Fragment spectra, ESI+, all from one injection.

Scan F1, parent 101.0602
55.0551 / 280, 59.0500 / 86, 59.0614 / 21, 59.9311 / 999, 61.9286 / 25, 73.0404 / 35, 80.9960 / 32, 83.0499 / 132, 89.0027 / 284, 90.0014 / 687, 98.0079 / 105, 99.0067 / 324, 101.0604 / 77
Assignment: The ion is C5H9O2+. This scan alone may not settle the call. Some main peaks are unassigned, so the spectrum may be mixed. tR 0.2 min.

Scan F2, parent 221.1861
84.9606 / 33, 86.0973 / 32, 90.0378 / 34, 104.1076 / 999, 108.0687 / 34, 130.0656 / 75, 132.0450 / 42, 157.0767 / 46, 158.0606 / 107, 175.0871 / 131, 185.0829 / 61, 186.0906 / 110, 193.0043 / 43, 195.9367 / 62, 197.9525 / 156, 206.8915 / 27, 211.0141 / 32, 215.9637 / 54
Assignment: By mass alone: 104.1076 C5H14NO+. Possible markers: 104.1076 (choline). tR 0.4 min.

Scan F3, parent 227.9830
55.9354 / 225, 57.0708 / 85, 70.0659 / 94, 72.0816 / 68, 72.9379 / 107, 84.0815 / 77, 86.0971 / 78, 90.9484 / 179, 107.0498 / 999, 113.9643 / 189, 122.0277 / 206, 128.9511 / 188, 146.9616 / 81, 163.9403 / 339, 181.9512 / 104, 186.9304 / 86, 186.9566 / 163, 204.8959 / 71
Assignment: Probably not a sample metabolite as such: iron adduct ion, FeC6H8N2O4+. Confidence 0.76. tR 0.7 min.

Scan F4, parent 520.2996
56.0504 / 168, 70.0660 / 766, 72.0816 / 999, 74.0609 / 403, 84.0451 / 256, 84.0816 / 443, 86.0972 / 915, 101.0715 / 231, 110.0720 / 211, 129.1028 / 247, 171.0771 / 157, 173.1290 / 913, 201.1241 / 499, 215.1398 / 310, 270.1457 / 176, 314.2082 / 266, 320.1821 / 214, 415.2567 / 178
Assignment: C22H42N5O9+; most likely C22H41N5O9 as [M+H]+. No structure assigned. Confidence 0.79. tR 2.1 min.
Peak assignments: 56.0504 C3H6N+; 70.0660 C4H8N+; 72.0816 C4H10N+; 74.0609 C3H8NO+; 84.0451 C4H6NO+; 84.0816 C5H10N+; 86.0972 C5H12N+; 101.0715 C4H9N2O+; 110.0720 C5H8N3+; 129.1028 C6H13N2O+; 171.0771 C7H11N2O3+; 173.1290 C8H17N2O2+; 201.1241 C9H17N2O3+; 215.1398 C10H19N2O3+; 270.1457 C12H20N3O4+; 314.2082 C15H28N3O4+; 320.1821 C13H26N3O6+; 415.2567 C19H35N4O6+

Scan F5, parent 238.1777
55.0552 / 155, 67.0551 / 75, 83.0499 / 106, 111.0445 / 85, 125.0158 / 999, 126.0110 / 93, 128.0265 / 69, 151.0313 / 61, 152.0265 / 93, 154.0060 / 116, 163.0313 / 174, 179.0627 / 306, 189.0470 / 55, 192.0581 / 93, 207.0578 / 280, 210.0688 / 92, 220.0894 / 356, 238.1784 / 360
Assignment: The ion is C12H25NNaO2+. Another ion of the same compound would help confirm this. Some main peaks are unassigned, so the spectrum may be mixed. tR 2.6 min.

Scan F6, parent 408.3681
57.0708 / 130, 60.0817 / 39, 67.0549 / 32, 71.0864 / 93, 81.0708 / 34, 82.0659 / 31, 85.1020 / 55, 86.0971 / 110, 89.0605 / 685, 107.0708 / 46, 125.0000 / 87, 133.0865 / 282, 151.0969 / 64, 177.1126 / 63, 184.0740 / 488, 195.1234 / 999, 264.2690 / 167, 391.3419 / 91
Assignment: By mass alone: 133.0865 C6H13O3+, 89.0605 C4H9O2+, 86.0971 C5H12N+, 85.1020 C6H13+, 71.0864 C5H11+, 57.0708 C4H9+. Possible markers: 133.0865 (polyethylene glycol unit), 89.0605 (polyethylene glycol unit). tR 3.3 min.

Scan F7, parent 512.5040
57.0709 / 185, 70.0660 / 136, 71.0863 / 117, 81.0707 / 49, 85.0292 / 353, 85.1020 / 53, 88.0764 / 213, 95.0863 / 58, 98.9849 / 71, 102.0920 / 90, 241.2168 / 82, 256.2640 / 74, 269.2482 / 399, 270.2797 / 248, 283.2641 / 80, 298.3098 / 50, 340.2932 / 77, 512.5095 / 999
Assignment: Ion formula probably C32H66NO3+. Confidence 0.88. tR 3.5 min.
Peak assignments: 57.0709 C4H9+; 70.0660 C4H8N+; 71.0863 C5H11+; 81.0707 C6H9+; 85.0292 C4H5O2+; 85.1020 C6H13+; 88.0764 C4H10NO+; 95.0863 C7H11+; 102.0920 C5H12NO+; 241.2168 C15H29O2+; 256.2640 C16H34NO+; 269.2482 C17H33O2+; 270.2797 C17H36NO+; 283.2641 C18H35O2+; 512.5095 C32H66NO3+ (precursor)

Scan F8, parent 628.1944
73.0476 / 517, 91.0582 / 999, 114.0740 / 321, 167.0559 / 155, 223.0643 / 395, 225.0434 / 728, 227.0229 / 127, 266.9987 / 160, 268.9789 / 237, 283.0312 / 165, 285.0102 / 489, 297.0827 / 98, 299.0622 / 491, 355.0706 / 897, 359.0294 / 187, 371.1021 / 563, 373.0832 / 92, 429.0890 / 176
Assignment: Reads as siloxane background ion. Confidence 0.95. tR 3.7 min.

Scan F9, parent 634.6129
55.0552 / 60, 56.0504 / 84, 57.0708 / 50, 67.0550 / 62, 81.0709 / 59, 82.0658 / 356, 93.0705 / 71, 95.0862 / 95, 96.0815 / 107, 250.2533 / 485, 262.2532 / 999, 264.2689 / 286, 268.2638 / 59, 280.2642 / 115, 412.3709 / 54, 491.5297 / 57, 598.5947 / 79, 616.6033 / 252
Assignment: The ion is C41H80NO3+. tR 5.0 min.

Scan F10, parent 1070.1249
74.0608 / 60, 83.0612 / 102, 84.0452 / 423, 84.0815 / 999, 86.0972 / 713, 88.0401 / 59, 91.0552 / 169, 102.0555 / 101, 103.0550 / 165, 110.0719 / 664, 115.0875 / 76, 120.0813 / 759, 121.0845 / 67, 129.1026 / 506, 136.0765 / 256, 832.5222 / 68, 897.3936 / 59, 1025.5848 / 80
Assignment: By mass alone: 136.0765 C8H10NO+, 120.0813 C8H10N+, 115.0875 C5H11N2O+, 110.0719 C5H8N3+, 103.0550 C8H7+, 102.0555 C4H8NO2+, 91.0552 C7H7+, 88.0401 C3H6NO2+, 86.0972 C5H12N+, 84.0815 C5H10N+, 84.0452 C4H6NO+, 83.0612 C4H7N2+, 74.0608 C3H8NO+. Possible markers: 136.0765 (tyrosine immonium), 120.0813 (phenylalanine immonium), 110.0719 (histidine immonium). tR 6.0 min.

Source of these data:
Source: Mus musculus
Instrument: Q Exactive Plus
Method: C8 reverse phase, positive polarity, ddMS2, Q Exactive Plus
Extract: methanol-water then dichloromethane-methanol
Treatment: uninfected control
Latitude and longitude as deposited: 35.19 N, 97.44 W
Material: lung tissue
Health: healthy
Title: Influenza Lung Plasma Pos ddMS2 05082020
